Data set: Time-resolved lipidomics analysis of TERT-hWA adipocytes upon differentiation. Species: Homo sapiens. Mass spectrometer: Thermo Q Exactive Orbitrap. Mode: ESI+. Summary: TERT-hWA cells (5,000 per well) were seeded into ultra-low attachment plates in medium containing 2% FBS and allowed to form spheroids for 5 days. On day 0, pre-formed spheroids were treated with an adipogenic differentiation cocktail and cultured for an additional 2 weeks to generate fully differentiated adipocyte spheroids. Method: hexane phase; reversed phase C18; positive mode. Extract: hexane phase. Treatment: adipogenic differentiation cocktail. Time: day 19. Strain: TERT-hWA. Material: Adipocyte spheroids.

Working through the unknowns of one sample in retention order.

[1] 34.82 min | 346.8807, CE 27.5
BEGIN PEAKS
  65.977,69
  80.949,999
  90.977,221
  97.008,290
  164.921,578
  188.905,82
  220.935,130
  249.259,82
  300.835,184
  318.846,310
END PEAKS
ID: Reads as inorganic or metal-containing ion. Confidence 0.80. The spectrum may be mixed.

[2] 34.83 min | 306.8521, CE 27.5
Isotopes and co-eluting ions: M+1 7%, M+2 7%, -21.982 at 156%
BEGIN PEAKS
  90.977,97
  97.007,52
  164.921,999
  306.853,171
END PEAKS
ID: Reads as inorganic or metal-containing ion. Confidence 0.80.

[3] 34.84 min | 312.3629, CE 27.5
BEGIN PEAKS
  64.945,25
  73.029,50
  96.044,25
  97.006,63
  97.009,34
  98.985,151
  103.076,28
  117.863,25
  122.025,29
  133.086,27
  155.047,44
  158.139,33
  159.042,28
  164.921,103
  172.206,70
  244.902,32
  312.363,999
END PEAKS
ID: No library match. No formula scored well. By mass alone: 172.206 C11H26N+, 103.076 C5H11O2+, 96.044 C5H6NO+, 73.029 C3H5O2+. The spectrum may be mixed.

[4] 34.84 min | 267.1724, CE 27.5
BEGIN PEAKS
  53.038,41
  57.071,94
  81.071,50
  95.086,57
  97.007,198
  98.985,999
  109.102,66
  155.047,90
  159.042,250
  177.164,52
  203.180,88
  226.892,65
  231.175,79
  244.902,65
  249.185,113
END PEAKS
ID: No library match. No formula scored well. By mass alone: 109.102 C8H13+, 95.086 C7H11+. The spectrum may be mixed.

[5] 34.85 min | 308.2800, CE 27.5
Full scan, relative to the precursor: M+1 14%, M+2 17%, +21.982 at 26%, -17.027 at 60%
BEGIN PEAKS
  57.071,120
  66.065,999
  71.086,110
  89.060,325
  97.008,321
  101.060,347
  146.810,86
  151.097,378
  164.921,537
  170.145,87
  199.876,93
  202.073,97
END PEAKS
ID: The ion is C16H38NO4+. A better scan would help confirm this. Some main peaks are unassigned, so the spectrum may be mixed.

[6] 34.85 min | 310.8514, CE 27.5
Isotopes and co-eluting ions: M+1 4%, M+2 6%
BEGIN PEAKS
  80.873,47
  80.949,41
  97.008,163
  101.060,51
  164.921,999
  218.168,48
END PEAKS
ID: Reads as inorganic or metal-containing ion. A better scan would help confirm this. Confidence 0.78.

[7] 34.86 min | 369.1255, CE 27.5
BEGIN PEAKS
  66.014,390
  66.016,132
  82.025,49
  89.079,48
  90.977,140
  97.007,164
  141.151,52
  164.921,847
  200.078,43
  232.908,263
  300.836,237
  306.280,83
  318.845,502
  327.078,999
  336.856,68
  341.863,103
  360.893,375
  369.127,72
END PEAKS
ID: The ion is C21H22O4P+. A better scan would help confirm this. Some main peaks are unassigned, so the spectrum may be mixed. The spectrum may be mixed.

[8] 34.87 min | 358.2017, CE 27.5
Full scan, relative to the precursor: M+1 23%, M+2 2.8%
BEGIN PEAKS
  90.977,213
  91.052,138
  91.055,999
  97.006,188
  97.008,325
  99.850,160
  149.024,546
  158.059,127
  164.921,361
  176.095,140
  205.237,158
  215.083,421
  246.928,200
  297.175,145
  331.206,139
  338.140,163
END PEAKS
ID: Best ion formula, uncertain: C21H28NO4+. A better scan would help confirm this. Some main peaks are unassigned, so the spectrum may be mixed.

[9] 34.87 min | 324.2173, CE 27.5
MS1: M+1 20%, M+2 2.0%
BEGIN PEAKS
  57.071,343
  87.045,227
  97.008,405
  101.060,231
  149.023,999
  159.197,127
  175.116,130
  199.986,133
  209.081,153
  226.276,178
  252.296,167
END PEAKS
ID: Ion C18H30NO4+, likely [M+NH4]+ of C18H26O4; structure open. Likely class: Benzene and substituted derivatives. Confidence 0.71.
Peak assignments: 57.071 C4H9+ | 87.045 C4H7O2+ | 101.060 C5H9O2+ | 149.023 C8H5O3+ | 209.081 C11H13O4+
Possible structures for C18H26O4 [M+NH4]+ (probability): 2-O-heptyl 1-O-propyl benzene-1,2-dicarboxylate, CCCCCCCOC(=O)c1ccccc1C(=O)OCCC (0.16) | CCCOC(=O)c1ccccc1C(=O)OC(C(C)C)C(C)C (0.06) | 4-O-heptyl 1-O-propyl benzene-1,4-dicarboxylate, CCCCCCCOC(=O)c1ccc(C(=O)OCCC)cc1 (0.05) | 3-O-heptyl 1-O-propyl benzene-1,3-dicarboxylate, CCCCCCCOC(=O)c1cccc(C(=O)OCCC)c1 (0.03) | none of these (0.70)

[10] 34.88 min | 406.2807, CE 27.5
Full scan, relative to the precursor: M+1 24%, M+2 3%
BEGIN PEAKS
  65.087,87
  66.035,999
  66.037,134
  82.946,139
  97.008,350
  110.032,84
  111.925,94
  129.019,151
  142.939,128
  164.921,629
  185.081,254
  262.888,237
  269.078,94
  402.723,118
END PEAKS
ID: Best ion formula, uncertain: C20H40NO7+. The call may need more than this one scan. Some main peaks are unassigned, so the spectrum may be mixed.

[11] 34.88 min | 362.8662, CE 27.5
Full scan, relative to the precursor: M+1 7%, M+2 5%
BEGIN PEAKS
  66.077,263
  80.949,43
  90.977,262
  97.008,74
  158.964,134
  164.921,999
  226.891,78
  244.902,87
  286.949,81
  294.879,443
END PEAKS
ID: Reads as inorganic or metal-containing ion. Confidence 0.80.

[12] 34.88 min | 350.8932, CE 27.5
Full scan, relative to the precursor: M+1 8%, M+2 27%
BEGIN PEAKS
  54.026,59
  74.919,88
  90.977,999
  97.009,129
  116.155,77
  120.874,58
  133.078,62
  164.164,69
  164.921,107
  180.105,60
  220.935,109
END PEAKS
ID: Reads as inorganic or metal-containing ion. Confidence 0.80.

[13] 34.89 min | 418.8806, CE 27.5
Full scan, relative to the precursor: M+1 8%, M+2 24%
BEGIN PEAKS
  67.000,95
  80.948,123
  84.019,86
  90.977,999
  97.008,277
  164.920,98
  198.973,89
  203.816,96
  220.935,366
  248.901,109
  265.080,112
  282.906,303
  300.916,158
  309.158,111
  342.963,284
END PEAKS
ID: Reads as inorganic or metal-containing ion. Confidence 0.80.

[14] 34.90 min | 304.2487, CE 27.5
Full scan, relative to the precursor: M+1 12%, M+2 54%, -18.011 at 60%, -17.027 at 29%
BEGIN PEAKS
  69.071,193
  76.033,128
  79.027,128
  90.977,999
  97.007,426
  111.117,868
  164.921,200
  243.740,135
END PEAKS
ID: The ion is C16H34NO4+. A better scan would help confirm this.

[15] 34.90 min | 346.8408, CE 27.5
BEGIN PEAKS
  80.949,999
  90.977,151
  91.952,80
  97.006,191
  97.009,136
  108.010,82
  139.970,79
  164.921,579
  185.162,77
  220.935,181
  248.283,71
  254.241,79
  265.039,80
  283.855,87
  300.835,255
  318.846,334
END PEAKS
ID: Reads as inorganic or metal-containing ion. Confidence 0.80. The spectrum may be mixed.
